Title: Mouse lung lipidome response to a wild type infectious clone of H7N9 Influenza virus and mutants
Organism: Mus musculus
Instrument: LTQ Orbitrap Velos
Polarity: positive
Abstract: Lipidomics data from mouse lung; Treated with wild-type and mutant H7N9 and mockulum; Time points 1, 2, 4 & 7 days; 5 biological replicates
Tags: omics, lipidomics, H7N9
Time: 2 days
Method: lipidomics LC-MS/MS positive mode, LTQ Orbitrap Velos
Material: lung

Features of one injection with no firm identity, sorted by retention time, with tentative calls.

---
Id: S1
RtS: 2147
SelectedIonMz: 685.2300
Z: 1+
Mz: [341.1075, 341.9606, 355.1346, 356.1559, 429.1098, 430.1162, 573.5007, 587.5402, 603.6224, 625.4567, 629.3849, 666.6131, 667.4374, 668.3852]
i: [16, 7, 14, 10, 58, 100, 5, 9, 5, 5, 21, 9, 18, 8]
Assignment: Likely siloxane background ion. This scan alone may not settle the call.

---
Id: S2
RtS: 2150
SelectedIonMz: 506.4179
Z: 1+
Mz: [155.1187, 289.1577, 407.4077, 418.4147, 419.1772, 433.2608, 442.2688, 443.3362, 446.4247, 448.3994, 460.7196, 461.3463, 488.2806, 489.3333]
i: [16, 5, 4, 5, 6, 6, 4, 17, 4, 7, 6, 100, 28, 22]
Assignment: Candidate ion formulas, none certain: C31H56NO4+ (28% of fragment height).

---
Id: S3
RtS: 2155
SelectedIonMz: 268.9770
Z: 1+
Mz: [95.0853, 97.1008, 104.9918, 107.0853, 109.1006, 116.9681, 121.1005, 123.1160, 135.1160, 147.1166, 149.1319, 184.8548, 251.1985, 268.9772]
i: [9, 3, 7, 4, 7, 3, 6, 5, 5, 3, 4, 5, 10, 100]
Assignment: Unknown.

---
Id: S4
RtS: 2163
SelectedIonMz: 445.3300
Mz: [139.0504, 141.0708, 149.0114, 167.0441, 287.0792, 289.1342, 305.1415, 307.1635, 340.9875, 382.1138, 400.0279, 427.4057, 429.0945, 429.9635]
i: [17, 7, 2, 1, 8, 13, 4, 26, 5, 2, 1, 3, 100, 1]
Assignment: Likely siloxane background ion. This scan alone may not settle the call.

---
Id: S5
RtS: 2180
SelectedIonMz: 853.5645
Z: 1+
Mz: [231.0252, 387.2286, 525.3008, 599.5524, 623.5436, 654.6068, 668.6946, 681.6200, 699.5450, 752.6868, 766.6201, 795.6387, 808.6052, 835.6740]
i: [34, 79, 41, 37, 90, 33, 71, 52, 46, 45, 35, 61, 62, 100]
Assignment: Tentative composition C46H82N2O10P+. Another ion of the same compound would help confirm this.

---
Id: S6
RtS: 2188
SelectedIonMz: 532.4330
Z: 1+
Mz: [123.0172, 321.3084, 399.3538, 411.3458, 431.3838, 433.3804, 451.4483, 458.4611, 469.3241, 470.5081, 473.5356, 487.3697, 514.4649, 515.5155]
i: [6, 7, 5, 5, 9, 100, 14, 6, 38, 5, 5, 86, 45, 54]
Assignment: Tentative composition C33H58NO4+.

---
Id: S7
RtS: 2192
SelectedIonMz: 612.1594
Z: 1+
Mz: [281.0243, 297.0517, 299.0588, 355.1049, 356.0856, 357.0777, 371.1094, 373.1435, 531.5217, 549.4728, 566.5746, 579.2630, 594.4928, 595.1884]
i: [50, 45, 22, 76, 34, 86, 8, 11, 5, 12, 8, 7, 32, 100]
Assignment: Likely siloxane background ion. This scan alone may not settle the call.

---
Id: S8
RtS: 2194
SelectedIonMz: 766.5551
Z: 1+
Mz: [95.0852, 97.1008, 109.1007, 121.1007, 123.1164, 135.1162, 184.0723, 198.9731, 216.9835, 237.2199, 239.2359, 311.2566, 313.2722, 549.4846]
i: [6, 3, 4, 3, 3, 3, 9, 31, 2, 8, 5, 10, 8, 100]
label: ["C7H11+", null, null, null, null, null, "C5H15NO4P+", null, null, "C16H29O+", "C16H31O+", "C19H35O3+", "C19H37O3+", "C35H65O4+"]
Assignment: Tentative composition C40H81NO10P+.

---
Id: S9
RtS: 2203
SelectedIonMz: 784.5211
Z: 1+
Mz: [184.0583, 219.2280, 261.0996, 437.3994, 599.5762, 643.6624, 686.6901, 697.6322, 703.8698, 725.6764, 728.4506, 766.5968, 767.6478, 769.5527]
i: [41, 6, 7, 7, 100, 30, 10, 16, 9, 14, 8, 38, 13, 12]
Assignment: Tentative composition C48H70N3O6+. Another ion of the same compound would help confirm this. Much of the strong signal is not assigned to this ion.

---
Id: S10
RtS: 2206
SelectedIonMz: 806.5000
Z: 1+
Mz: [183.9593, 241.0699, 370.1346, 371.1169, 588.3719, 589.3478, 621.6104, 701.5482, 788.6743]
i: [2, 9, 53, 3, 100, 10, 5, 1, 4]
label: [null, "C11H13O6+", "C17H21N3NaO5+", null, "C34H51N3NaO4+", null, null, null, null]
Assignment: Ion C48H69N3NaO6+, likely [M+Na]+ of C48H69N3O6; structure open. Likely class: Benzene and substituted derivatives. This scan alone may not settle the call.
Possible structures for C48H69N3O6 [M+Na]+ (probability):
  0.30 Irganox 3114, CC(C)(C)c1cc(Cn2c(=O)n(Cc3cc(C(C)(C)C)c(O)c(C(C)(C)C)c3)c(=O)n(Cc3cc(C(C)(C)C)c(O)c(C(C)(C)C)c3)c2=O)cc(C(C)(C)C)c1O
  0.70 other

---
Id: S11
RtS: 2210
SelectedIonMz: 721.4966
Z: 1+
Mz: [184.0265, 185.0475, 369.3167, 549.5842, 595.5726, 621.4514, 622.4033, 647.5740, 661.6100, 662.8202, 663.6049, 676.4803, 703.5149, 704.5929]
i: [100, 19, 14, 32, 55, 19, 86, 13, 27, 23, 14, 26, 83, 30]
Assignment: Tentative composition C38H74O10P+. Another ion of the same compound would help confirm this. Much of the strong signal is not assigned to this ion.

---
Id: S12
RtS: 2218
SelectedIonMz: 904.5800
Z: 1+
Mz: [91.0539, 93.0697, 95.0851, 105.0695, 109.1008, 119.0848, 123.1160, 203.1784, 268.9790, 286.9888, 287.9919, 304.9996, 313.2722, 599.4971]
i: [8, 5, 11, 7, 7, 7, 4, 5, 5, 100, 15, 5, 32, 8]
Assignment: Fragments with one fitting formula: 119.0848 C9H11+, 109.1008 C8H13+, 105.0695 C8H9+, 95.0851 C7H11+, 91.0539 C7H7+.

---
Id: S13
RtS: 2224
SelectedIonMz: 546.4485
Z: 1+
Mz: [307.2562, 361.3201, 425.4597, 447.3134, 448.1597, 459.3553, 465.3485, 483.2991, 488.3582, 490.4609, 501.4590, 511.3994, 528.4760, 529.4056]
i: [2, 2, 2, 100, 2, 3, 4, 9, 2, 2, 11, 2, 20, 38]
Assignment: Tentative composition C34H60NO4+. This scan alone may not settle the call. Much of the strong signal is not assigned to this ion.

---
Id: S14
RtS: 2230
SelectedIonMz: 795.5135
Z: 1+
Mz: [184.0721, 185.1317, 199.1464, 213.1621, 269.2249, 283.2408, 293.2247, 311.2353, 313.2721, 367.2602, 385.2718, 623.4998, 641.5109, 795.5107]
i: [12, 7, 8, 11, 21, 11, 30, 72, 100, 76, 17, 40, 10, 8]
label: ["C9H12O4+•", "C14H17+", "C15H19+", "C16H21+", "C20H29+", "C21H31+", "C22H29+", "C22H31O+", "C19H37O3+", null, "C25H37O3+", null, null, "C44H76O10P+ precursor"]
Assignment: Ion C44H76O10P+, likely [M+H-H2O]+ of C44H77O11P; structure open.

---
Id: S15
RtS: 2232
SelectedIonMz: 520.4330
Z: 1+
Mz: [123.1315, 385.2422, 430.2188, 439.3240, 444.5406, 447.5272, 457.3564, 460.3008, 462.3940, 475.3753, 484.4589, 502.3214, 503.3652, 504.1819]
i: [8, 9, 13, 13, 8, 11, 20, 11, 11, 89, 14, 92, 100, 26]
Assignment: Precursor loses HCl to 484.4589, C2H7N to 475.3753.

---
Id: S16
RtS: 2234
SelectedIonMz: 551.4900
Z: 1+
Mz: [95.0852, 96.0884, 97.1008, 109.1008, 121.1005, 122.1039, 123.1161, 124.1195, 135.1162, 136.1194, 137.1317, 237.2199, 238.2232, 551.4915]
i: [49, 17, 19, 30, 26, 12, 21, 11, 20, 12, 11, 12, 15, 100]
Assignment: Fragments with one fitting formula: 137.1317 C10H17+, 135.1162 C10H15+, 123.1161 C9H15+, 121.1005 C9H13+, 109.1008 C8H13+, 97.1008 C7H13+, 95.0852 C7H11+. Candidate ion formulas, none certain: C37H63N2O+ (61% of fragment height).

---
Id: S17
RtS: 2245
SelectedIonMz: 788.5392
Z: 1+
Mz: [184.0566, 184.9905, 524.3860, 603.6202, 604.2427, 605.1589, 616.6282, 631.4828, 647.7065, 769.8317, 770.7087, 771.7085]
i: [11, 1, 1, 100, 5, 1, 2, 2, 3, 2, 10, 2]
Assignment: Tentative composition C42H79NO10P+. Much of the strong signal is not assigned to this ion.

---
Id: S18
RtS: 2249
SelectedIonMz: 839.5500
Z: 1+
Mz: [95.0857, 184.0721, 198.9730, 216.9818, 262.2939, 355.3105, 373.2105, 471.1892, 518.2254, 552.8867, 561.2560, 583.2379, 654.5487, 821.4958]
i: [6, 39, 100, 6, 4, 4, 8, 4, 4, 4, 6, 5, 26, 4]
label: ["C7H11+", "C5H15NO4P+", null, null, null, null, null, null, null, null, "C25H42N2O10P+", null, null, null]
Assignment: A weak lead: PS 39:6, C45H76NO10P, [M+NH4]+.

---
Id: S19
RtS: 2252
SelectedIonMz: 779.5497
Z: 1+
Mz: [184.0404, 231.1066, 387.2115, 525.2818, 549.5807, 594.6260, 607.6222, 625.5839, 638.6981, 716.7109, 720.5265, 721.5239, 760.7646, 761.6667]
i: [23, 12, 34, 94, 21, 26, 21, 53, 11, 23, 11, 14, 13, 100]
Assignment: Tentative composition C40H80N2O10P+. This scan alone may not settle the call.

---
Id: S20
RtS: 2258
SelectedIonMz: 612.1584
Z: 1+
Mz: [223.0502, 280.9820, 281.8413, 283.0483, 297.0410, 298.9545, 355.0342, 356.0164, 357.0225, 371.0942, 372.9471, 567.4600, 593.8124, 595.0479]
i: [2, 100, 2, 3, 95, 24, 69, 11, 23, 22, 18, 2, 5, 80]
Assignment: Likely siloxane background ion. This scan alone may not settle the call.

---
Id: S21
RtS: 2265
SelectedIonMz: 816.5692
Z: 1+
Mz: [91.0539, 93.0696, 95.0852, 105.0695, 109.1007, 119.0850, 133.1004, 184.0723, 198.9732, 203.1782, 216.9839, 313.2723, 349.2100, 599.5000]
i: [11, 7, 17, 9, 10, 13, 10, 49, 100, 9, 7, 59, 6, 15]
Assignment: Fragments with one fitting formula: 133.1004 C10H13+, 119.0850 C9H11+, 109.1007 C8H13+, 105.0695 C8H9+, 95.0852 C7H11+, 93.0696 C7H9+, 91.0539 C7H7+.

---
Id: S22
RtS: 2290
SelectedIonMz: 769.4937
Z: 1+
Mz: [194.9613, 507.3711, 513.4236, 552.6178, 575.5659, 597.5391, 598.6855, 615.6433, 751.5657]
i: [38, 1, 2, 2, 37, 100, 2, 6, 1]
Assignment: Tentative composition C40H75NaO10P+. Another ion of the same compound would help confirm this.

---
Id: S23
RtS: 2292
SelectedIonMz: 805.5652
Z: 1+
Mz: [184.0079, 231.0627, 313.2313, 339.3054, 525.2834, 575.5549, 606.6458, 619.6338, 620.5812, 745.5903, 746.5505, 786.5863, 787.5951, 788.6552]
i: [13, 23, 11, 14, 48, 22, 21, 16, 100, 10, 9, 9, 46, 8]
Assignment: Tentative composition C42H82N2O10P+.

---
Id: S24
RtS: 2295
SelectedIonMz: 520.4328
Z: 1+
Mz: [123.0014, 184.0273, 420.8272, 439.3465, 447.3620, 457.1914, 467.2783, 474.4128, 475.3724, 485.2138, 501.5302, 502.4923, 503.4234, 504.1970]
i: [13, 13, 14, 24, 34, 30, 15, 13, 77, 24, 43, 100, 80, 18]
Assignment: Tentative composition C32H58NO4+. This scan alone may not settle the call. Much of the strong signal is not assigned to this ion.

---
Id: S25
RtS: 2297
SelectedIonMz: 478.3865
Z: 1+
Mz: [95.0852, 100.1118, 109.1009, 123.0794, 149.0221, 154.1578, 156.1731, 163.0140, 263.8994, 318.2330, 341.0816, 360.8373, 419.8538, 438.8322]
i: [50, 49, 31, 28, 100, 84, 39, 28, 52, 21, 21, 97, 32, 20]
label: ["C7H11+", null, "C8H13+", "C8H11O+", "C8H5O3+", "C10H20N+", "C10H22N+", null, null, null, null, null, null, null]
Assignment: Tentative composition C29H52NO4+.

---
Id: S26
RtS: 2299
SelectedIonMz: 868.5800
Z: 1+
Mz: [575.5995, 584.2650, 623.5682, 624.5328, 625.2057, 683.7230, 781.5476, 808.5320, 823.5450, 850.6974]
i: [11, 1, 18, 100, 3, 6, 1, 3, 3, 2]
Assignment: A weak lead: PS 41:6, C47H80NO10P, [M+NH4]+. The selected precursor is its M+1 isotope peak.

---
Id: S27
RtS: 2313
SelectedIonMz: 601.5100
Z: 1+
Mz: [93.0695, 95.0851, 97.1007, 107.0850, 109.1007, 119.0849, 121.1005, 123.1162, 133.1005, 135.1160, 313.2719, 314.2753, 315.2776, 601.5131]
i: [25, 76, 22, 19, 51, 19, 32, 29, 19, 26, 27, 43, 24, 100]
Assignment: Fragments with one fitting formula: 135.1160 C10H15+, 133.1005 C10H13+, 123.1162 C9H15+, 121.1005 C9H13+, 119.0849 C9H11+, 109.1007 C8H13+, 107.0850 C8H11+, 97.1007 C7H13+, 95.0851 C7H11+, 93.0695 C7H9+.

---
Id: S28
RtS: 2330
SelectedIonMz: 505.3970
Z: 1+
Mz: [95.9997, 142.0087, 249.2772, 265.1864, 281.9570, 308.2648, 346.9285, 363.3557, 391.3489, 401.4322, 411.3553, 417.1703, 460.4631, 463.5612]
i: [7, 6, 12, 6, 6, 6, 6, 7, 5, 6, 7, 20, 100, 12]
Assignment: Tentative composition C30H53N2O4+. This scan alone may not settle the call. Much of the strong signal is not assigned to this ion.

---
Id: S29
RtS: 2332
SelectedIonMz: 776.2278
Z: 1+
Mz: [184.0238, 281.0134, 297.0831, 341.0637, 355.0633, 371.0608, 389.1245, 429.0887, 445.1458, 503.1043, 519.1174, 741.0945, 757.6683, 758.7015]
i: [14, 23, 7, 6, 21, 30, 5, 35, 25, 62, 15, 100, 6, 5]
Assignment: Likely siloxane background ion. This scan alone may not settle the call.
